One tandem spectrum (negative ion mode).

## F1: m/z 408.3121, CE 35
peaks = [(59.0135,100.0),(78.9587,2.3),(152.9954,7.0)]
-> Ion formula probably C24H42NO4-. Elutes at 1.3 min.
Peaks:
- 59.0135 = C2H3O2-

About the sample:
Organism or sample type: Vibrio cholerae
Acquired on: Thermo Fusion Orbitrap
This injection: method: hilic neg; strain: N16961 background; material: bacterial cells; factor: mutanat; sample source: Bacterial origin
Title: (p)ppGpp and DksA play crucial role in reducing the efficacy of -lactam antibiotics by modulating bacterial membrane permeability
